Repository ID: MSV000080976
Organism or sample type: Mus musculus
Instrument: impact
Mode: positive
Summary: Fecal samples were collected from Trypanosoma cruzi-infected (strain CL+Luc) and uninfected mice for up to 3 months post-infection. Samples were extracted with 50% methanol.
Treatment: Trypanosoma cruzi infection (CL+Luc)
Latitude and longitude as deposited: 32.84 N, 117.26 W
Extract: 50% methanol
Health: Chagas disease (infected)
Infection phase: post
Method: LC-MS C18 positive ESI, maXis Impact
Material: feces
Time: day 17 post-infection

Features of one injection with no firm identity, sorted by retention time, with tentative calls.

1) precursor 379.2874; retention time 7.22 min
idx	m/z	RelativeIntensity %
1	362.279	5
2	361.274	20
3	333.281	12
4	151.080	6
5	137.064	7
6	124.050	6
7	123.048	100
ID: C23H39O4+; most likely C23H38O4 as [M+H]+. No structure assigned. Much of the strong signal is not assigned to this ion.

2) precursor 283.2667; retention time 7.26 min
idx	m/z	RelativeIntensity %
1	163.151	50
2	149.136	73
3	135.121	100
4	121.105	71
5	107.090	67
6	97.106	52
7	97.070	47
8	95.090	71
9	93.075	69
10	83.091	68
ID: Ion formula probably C18H35O2+. A better scan would help confirm this. Much of the strong signal is not assigned to this ion.

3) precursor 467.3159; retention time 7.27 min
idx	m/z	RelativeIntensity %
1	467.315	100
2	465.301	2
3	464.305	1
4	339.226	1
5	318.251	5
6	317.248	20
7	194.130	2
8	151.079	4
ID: Ion formula probably C28H44NaO4+. A better scan would help confirm this. Confidence 0.79.

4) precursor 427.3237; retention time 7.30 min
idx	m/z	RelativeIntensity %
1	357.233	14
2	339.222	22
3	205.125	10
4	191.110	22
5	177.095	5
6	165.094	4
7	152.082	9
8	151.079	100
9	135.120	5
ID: C28H43O3+; most likely C28H42O3 as [M+H]+. No structure assigned. Much of the strong signal is not assigned to this ion.

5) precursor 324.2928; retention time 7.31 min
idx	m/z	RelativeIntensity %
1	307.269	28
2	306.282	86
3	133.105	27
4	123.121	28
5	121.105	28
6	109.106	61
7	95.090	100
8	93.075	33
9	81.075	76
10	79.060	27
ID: Ion formula probably C20H38NO2+. A better scan would help confirm this. Much of the strong signal is not assigned to this ion.

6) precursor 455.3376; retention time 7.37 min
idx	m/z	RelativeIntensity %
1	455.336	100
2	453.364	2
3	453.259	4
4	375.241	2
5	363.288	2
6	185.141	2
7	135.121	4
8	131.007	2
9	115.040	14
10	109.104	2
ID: Ion formula probably C24H48NaO6+. A better scan would help confirm this.

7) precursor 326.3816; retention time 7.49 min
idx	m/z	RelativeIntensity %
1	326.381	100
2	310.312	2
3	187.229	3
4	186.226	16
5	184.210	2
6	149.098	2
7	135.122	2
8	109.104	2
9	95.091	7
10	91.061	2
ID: Ion formula probably C22H48N+.

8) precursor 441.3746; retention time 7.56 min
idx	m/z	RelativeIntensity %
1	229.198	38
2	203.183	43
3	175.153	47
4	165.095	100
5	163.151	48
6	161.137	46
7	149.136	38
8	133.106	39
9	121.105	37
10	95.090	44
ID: Ion formula C30H49O2+; adduct and structure open. Much of the strong signal is not assigned to this ion.

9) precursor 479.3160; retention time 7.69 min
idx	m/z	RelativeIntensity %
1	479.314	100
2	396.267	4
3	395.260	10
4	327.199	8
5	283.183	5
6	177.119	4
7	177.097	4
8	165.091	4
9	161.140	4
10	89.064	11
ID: Ion formula probably C29H44NaO4+. A better scan would help confirm this.

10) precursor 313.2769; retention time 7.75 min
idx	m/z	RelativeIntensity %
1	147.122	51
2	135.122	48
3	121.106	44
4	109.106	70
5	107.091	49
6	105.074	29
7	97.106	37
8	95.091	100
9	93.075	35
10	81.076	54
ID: Ion formula probably C19H37O3+. A better scan would help confirm this. Much of the strong signal is not assigned to this ion.

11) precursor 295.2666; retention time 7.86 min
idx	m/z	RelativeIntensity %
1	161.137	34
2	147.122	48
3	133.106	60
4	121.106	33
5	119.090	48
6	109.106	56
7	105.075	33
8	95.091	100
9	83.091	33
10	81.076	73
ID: Ion formula probably C19H35O2+. Much of the strong signal is not assigned to this ion.

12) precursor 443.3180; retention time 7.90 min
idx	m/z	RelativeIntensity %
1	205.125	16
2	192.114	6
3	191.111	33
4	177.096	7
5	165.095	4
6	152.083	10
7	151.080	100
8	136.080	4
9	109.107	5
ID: Ion formula probably C28H43O4+. A better scan would help confirm this. Much of the strong signal is not assigned to this ion.

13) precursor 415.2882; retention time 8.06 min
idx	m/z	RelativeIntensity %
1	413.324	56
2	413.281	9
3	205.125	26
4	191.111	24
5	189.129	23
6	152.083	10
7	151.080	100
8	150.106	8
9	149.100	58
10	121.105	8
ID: Ion formula probably C24H40NaO4+. This ion alone may not settle the call. Much of the strong signal is not assigned to this ion.

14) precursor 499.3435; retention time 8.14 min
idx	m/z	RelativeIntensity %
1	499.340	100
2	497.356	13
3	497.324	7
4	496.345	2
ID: Ion formula probably C29H48NaO5+. A better scan would help confirm this.

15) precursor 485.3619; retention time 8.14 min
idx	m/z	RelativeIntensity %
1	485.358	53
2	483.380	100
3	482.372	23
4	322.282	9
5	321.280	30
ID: Ion formula C29H50NaO4+; adduct and structure open. This ion alone may not settle the call.

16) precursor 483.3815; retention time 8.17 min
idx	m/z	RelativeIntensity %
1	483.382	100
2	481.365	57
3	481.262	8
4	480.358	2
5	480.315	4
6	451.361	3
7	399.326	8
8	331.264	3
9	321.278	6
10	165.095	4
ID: Ion formula probably C30H52NaO3+. A better scan would help confirm this.

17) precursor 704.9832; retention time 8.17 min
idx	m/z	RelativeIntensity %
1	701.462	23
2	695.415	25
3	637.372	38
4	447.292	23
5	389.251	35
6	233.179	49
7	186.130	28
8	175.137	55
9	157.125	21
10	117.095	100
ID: Tentative formulas, best first: C18H21BrF2KN4O16+ 1.00. If right, neutral C18H21BrF2N4O16, [M+K]+.

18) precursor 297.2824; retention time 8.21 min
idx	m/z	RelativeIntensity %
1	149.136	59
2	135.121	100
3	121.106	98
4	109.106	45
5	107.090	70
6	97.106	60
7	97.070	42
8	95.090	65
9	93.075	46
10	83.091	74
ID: Not annotated.

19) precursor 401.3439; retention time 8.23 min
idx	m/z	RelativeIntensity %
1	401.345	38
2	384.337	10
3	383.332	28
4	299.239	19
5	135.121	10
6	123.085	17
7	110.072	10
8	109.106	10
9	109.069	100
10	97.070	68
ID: C27H45O2+; most likely C27H44O2 as [M+H]+. No structure assigned. Much of the strong signal is not assigned to this ion.

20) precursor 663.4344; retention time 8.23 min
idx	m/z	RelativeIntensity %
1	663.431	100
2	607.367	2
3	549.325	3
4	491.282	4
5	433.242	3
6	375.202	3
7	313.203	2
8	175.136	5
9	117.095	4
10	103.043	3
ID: Neutral losses: C4H8 to 607.367.

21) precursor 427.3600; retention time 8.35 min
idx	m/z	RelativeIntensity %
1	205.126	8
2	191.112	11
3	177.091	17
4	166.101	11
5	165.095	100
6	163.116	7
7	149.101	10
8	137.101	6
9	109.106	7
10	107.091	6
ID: Ion formula probably C29H47O2+. A better scan would help confirm this. Much of the strong signal is not assigned to this ion.

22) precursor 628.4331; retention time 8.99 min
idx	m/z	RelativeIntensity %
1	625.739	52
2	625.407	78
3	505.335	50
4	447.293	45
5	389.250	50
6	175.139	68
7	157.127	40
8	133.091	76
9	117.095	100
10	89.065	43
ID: Reads as siloxane background ion. A better scan would help confirm this. Confidence 0.93.

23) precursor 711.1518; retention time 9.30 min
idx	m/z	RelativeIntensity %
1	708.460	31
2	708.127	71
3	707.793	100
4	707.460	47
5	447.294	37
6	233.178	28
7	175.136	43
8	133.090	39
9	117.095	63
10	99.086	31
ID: No annotation.

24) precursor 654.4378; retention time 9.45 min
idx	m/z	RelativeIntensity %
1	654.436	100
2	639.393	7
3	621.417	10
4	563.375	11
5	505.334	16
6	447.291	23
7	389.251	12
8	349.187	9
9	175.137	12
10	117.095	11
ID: Tentative formulas, best first: C32H65NO10P+ 0.29. Neutral losses: C3H9NO2 to 563.375.

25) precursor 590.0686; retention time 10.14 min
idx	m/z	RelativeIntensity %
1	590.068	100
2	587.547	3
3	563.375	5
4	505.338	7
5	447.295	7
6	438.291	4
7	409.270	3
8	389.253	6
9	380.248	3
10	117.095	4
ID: Reads as inorganic or metal-containing ion. A better scan would help confirm this. Confidence 0.77.

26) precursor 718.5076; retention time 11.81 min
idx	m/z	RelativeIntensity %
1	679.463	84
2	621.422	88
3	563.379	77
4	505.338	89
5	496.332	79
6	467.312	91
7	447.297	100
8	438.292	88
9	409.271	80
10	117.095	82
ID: Tentative formulas, best first: C38H73NO9P+ 0.27.

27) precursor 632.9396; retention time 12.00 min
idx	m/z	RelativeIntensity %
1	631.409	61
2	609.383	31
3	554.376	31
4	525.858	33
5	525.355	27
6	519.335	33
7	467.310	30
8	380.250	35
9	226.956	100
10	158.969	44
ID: Reads as inorganic or metal-containing ion. A better scan would help confirm this. Confidence 0.74.

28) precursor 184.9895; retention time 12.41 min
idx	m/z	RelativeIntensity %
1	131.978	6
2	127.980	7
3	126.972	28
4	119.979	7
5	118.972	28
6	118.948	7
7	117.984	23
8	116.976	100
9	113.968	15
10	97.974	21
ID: Reads as inorganic or metal-containing ion. Confidence 0.80.

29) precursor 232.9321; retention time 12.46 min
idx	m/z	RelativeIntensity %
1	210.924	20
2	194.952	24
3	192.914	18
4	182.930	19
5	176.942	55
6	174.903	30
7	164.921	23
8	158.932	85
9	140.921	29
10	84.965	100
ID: Reads as inorganic or metal-containing ion. Confidence 0.80.
